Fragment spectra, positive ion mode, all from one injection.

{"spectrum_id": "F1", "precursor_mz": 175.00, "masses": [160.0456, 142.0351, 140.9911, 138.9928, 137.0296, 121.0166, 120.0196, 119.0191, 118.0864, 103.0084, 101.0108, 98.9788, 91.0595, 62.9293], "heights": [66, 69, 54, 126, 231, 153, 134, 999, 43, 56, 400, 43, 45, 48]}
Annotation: Reads as inorganic or metal-containing ion. This scan alone may not settle the call. (p = 0.78). Retention 4.0 min.

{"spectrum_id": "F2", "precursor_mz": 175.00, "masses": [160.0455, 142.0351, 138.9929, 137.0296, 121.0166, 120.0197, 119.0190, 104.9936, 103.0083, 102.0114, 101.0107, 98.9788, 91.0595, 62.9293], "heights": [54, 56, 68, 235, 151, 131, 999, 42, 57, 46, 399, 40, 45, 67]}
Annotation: Reads as inorganic or metal-containing ion. This scan alone may not settle the call. (p = 0.78). Retention 4.0 min.

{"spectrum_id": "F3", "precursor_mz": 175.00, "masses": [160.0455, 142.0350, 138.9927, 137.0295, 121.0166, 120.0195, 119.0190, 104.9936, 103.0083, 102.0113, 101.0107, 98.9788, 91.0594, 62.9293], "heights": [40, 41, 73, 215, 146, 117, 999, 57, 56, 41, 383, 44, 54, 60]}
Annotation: Reads as inorganic or metal-containing ion. This scan alone may not settle the call. (p = 0.78). Retention 4.0 min.

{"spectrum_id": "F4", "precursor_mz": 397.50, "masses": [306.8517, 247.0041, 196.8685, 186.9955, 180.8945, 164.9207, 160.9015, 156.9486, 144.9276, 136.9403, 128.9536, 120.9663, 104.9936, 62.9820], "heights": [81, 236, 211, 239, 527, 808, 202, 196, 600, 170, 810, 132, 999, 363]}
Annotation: Reads as inorganic or metal-containing ion. (p = 0.80). Retention 4.0 min.

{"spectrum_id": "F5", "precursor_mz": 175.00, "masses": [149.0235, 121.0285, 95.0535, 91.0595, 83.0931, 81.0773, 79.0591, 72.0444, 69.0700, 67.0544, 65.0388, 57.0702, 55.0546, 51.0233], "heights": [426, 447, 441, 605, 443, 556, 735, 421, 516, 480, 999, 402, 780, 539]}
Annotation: Reads as inorganic or metal-containing ion. This scan alone may not settle the call. (p = 0.78). Retention 3.9 min.

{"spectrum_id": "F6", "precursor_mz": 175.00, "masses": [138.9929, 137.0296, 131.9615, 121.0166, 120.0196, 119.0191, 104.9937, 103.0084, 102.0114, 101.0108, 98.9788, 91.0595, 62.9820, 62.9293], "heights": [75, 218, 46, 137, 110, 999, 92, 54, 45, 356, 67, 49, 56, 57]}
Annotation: Reads as inorganic or metal-containing ion. This scan alone may not settle the call. (p = 0.78). Retention 4.0 min.

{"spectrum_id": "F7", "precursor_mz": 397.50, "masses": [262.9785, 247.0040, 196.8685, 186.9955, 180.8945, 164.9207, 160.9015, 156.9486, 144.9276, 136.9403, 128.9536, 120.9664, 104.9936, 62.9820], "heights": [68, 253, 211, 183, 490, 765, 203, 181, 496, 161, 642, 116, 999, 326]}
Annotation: Reads as inorganic or metal-containing ion. (p = 0.80). Retention 4.0 min.

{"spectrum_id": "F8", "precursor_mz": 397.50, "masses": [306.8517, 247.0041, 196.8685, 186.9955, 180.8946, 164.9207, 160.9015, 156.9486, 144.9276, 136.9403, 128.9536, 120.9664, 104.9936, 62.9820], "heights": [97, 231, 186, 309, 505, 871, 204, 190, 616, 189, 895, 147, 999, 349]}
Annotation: Reads as inorganic or metal-containing ion. (p = 0.80). Retention 4.0 min.

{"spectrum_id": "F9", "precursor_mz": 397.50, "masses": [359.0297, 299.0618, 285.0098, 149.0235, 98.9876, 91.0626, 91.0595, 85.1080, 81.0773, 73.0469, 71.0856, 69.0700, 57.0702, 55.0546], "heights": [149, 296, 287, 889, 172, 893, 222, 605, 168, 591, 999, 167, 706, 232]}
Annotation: Reads as inorganic or metal-containing ion. This scan alone may not settle the call. (p = 0.78). Retention 3.9 min.

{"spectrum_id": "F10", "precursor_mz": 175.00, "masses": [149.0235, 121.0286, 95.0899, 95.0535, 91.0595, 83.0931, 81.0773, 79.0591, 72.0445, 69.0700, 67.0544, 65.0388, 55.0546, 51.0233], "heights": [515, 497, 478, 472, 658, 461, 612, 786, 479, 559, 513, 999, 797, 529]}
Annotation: Reads as inorganic or metal-containing ion. This scan alone may not settle the call. (p = 0.78). Retention 3.9 min.

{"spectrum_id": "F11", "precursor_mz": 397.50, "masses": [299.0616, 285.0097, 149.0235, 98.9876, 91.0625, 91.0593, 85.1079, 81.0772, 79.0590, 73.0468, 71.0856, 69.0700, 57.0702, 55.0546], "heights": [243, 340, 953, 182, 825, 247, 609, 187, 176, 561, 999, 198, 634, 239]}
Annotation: Reads as inorganic or metal-containing ion. This scan alone may not settle the call. (p = 0.78). Retention 3.9 min.

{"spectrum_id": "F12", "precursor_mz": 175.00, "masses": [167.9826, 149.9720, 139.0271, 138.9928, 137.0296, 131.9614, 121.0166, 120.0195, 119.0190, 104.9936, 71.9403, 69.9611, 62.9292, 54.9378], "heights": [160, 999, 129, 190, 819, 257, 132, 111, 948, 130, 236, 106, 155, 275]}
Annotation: Reads as inorganic or metal-containing ion. This scan alone may not settle the call. (p = 0.78). Retention 3.9 min.

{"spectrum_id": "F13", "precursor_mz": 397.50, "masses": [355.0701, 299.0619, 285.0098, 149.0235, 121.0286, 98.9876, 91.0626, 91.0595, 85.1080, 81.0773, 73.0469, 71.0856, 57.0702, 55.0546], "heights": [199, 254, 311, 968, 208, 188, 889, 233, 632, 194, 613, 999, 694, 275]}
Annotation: Reads as inorganic or metal-containing ion. This scan alone may not settle the call. (p = 0.78). Retention 3.9 min.

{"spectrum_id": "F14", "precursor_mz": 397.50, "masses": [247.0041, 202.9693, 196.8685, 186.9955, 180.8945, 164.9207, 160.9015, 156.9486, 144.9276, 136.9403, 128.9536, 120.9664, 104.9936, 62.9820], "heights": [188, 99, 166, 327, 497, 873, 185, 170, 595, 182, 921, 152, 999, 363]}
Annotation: Reads as inorganic or metal-containing ion. (p = 0.80). Retention 3.9 min.

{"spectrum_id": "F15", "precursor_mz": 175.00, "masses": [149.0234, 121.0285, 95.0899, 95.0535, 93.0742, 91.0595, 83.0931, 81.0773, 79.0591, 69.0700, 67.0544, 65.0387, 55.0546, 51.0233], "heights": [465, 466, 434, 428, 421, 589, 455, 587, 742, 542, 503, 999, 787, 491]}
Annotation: Reads as inorganic or metal-containing ion. This scan alone may not settle the call. (p = 0.78). Retention 3.9 min.

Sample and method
Organism listed for the study: Air samples (PM2.5)
MS platform: Q Exactive HF-X
Extract: water (water-soluble organic compounds)
Material: PM2.5 air particulate
Study: MCOH LC-Orbitrap HRMS ESI+ WSOC Dataset
MassIVE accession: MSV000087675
